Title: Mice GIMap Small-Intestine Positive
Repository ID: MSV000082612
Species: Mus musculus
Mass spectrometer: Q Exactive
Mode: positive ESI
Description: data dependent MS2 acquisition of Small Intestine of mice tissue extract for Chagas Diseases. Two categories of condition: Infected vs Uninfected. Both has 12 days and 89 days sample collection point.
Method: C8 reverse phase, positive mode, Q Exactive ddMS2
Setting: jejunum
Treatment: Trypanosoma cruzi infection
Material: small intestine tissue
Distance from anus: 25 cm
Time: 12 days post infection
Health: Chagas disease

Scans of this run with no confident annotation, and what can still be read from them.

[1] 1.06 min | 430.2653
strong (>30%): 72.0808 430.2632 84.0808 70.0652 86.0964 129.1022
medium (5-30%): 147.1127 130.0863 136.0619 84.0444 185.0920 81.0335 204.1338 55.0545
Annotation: Tentative composition C19H36N5O6+. Confidence 0.70.

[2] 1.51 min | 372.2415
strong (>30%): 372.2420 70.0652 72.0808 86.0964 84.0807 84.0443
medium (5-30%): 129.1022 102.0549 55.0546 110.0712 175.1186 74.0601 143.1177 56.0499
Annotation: By mass alone: 86.0964 C5H12N+, 72.0808 C4H10N+, 70.0652 C4H8N+.

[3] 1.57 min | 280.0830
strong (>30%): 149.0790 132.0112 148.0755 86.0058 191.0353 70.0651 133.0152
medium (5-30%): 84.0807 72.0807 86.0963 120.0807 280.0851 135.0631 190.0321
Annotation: Tentative composition C13H15N2O3S+. Likely class: Carboxylic acids and derivatives. The selected precursor is its M+1 isotope peak. Confidence 0.88.

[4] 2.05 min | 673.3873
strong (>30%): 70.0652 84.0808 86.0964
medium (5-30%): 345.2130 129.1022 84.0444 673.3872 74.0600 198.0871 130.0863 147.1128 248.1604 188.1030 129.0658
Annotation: Tentative composition C29H53N8O10+. Another ion of the same compound would help confirm this. Confidence 0.64.

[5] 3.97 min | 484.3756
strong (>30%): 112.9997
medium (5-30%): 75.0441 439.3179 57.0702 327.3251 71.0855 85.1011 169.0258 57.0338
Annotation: Losses from the precursor: C2H7N to 439.3179. By mass alone: 75.0441 C3H7O2+, 71.0855 C5H11+, 57.0702 C4H9+.

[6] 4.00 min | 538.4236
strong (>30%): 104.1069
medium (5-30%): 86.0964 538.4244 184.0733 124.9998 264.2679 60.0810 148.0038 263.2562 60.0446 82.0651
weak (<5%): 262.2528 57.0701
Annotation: C28H61NO6P+; most likely C28H60NO6P as [M+H]+. No structure assigned. Confidence 0.85.

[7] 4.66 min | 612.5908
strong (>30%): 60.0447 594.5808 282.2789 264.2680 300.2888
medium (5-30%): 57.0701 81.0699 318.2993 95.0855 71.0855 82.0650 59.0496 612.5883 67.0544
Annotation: Losses from the precursor: H2O to 594.5808. Tentatively the lipid Cer 38:0;O3 (C38H77NO4, [M+H]+). Confidence 0.66.

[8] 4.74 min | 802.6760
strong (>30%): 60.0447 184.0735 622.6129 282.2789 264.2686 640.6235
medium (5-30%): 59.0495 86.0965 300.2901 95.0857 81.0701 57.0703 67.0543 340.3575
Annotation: Losses from the precursor: C6H10O5 to 640.6235, C6H12O6 to 622.6129. By mass alone: 86.0965 C5H12N+, 60.0447 C2H6NO+, 59.0495 C3H7O+. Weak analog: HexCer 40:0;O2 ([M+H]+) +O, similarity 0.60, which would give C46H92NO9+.

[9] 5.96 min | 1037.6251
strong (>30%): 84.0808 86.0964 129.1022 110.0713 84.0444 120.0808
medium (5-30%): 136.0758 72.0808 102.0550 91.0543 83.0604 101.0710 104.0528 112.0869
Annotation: By mass alone: 129.1022 C6H13N2O+, 86.0964 C5H12N+, 84.0808 C5H10N+.

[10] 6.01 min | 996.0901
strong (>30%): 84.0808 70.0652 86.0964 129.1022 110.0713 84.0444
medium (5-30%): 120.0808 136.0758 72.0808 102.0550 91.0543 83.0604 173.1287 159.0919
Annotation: By mass alone: 86.0964 C5H12N+, 84.0808 C5H10N+, 70.0652 C4H8N+.

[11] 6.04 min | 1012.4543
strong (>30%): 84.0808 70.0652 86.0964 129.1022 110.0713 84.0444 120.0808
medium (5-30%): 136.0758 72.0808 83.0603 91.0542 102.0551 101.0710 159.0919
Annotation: By mass alone: 86.0964 C5H12N+, 84.0808 C5H10N+, 70.0652 C4H8N+.

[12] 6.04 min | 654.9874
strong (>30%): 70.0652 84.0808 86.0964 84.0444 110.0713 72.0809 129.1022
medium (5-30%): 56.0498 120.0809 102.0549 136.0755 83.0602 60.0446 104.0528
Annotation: By mass alone: 86.0964 C5H12N+, 84.0808 C5H10N+, 70.0652 C4H8N+.

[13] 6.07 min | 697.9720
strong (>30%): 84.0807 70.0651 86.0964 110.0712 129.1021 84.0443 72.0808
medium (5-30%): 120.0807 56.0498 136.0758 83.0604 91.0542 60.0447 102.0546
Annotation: By mass alone: 86.0964 C5H12N+, 84.0807 C5H10N+, 70.0651 C4H8N+.

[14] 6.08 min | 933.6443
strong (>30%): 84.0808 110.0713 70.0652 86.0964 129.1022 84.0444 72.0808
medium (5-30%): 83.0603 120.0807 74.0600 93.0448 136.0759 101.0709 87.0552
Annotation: By mass alone: 110.0713 C5H8N3+, 84.0808 C5H10N+, 70.0652 C4H8N+.

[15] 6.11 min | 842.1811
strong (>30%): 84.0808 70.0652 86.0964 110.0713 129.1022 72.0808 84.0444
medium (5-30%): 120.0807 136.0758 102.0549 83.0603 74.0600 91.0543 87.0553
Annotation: By mass alone: 86.0964 C5H12N+, 84.0808 C5H10N+, 70.0652 C4H8N+.

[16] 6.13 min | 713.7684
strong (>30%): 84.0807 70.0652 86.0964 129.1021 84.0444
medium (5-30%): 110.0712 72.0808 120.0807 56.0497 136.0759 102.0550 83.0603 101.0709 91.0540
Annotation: By mass alone: 86.0964 C5H12N+, 84.0807 C5H10N+, 70.0652 C4H8N+.

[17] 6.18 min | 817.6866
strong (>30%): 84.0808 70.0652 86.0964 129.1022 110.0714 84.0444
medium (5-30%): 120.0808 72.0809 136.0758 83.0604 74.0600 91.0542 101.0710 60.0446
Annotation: By mass alone: 86.0964 C5H12N+, 84.0808 C5H10N+, 70.0652 C4H8N+.

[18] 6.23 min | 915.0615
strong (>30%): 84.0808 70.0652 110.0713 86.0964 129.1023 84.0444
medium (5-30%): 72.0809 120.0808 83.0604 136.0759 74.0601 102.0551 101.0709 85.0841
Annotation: By mass alone: 110.0713 C5H8N3+, 84.0808 C5H10N+, 70.0652 C4H8N+.

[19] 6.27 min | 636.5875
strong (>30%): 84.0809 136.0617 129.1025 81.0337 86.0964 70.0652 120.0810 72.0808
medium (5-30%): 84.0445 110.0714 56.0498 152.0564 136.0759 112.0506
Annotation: By mass alone: 136.0617 C5H6N5+, 129.1025 C6H13N2O+, 84.0809 C5H10N+.

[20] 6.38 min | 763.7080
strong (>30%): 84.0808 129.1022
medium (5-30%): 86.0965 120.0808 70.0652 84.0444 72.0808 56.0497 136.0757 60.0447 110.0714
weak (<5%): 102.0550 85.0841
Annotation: By mass alone: 129.1022 C6H13N2O+, 86.0965 C5H12N+, 84.0808 C5H10N+.
